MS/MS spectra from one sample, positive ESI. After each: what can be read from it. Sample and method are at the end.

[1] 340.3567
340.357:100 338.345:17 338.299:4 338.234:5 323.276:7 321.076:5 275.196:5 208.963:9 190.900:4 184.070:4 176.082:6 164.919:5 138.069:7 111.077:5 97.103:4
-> Ion formula probably C22H46NO+. This scan alone may not settle the call. Retention 716 s.

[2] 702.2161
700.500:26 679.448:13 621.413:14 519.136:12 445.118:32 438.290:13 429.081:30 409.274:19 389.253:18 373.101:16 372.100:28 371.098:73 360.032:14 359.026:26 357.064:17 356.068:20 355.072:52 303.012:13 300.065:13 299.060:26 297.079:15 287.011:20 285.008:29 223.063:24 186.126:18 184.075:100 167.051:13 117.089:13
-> Reads as siloxane background ion. This scan alone may not settle the call. Retention 727 s.

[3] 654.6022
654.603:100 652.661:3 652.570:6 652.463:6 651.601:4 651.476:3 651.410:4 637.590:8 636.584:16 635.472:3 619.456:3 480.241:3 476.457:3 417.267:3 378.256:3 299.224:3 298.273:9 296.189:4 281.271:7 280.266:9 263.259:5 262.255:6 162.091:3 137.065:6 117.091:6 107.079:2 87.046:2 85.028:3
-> Ion formula probably C40H80NO5+. Retention 716 s.

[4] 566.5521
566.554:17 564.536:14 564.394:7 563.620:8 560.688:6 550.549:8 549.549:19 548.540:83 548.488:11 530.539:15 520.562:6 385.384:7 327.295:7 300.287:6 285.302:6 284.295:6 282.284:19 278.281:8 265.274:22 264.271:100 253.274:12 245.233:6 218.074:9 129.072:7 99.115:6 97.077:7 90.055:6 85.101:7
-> A weak lead: Cer 36:1;O2, C36H71NO3, [M+H]+. Retention 713 s.
Peaks:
  85.101 = C6H13+
  90.055 = C3H8NO2+
  264.271 = C18H34N+
  284.295 = C18H38NO+
  548.540 = C36H70NO2+ (H2O lost)
  566.554 = C36H72NO3+ (precursor)

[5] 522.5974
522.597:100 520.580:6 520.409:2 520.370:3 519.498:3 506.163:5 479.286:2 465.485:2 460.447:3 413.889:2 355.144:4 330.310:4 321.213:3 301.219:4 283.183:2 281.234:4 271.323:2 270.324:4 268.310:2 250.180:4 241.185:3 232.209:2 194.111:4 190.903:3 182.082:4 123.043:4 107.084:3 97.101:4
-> Ion formula probably C36H76N+. Retention 731 s.

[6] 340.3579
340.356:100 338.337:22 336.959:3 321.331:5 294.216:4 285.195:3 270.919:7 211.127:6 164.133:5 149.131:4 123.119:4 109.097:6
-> Ion formula probably C22H46NO+. This scan alone may not settle the call. Retention 720 s.

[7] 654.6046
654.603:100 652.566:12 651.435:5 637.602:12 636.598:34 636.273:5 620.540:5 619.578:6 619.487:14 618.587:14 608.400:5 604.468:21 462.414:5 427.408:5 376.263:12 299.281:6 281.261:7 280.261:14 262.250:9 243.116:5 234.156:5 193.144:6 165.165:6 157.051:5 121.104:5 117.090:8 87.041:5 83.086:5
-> Ion formula probably C40H80NO5+. Retention 715 s.

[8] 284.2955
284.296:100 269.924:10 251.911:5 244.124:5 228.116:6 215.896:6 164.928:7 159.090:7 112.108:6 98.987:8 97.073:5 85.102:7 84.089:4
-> Ion formula probably C18H38NO+. Retention 711 s.

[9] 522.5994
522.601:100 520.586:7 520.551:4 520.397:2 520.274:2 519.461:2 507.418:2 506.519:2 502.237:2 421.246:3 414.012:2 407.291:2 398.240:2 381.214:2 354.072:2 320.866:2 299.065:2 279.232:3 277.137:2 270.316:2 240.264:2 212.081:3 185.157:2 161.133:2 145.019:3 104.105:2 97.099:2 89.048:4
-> Ion formula probably C36H76N+. Retention 728 s.

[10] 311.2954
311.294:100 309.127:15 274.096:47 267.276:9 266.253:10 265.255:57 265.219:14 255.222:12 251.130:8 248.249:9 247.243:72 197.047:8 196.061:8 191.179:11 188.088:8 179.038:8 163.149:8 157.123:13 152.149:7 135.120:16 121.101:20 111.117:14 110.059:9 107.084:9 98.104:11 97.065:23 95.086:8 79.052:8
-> Likely formula C20H38O2 ([M+H]+, ion C20H39O2+). Retention 734 s.

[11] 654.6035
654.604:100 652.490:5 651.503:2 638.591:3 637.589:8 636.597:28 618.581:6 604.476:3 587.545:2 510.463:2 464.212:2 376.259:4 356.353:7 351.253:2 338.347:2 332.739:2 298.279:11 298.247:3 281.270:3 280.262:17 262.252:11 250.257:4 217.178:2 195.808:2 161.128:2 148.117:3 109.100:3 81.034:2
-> A weak lead: Cer 40:1;O4, C40H79NO5, [M+H]+. Retention 729 s.
Peaks:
  81.034 = C5H5O+
  109.100 = C8H13+
  262.252 = C18H32N+
  280.262 = C18H34NO+
  351.253 = C21H35O4+
  356.353 = C22H46NO2+
  587.545 = C39H71O3+ (CH9NO2 lost)
  618.581 = C40H76NO3+ (2 H2O lost)
  636.597 = C40H78NO4+ (H2O lost)
  654.604 = C40H80NO5+ (precursor)

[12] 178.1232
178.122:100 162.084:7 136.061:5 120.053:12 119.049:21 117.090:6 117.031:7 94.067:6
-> Ion formula probably C11H16NO+. Retention 720 s.

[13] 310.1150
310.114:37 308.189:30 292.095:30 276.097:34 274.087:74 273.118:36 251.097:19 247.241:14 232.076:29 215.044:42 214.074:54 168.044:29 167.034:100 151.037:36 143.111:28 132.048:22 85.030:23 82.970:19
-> The ion is C11H20NO9+. This scan alone may not settle the call. Retention 732 s.

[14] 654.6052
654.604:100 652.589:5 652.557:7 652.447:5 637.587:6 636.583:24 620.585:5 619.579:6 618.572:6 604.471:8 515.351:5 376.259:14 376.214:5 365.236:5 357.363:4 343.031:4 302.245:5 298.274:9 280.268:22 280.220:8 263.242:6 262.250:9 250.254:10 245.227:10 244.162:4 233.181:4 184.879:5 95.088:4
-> Ion formula probably C40H80NO5+. Retention 714 s.

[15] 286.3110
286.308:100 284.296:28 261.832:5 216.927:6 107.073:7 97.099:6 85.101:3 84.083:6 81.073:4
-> Ion formula probably C18H40NO+. Retention 713 s.

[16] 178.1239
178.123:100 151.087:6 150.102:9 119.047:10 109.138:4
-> Ion formula probably C11H16NO+. This scan alone may not settle the call. Retention 719 s.

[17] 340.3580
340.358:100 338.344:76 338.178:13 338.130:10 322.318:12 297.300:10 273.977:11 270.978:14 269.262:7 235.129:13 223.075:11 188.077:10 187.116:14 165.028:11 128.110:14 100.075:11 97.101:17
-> Ion formula probably C22H46NO+. Retention 721 s.

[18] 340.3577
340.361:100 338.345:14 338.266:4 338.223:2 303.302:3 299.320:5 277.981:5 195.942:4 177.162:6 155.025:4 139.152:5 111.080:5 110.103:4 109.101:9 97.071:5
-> Ion formula probably C22H46NO+. Retention 718 s.

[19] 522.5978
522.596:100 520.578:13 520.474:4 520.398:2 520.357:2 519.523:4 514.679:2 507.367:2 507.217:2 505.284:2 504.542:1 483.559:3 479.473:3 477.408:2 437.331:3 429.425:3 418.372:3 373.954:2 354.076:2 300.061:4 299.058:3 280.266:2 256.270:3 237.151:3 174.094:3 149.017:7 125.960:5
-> Ion formula probably C36H76N+. Retention 733 s.

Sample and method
Source: Mus musculus
Mass spectrometer: maXis
This injection: extract: ethanol-water (9:1); material: feces; method: reverse phase C18, ESI positive, maXis Impact HD
Project: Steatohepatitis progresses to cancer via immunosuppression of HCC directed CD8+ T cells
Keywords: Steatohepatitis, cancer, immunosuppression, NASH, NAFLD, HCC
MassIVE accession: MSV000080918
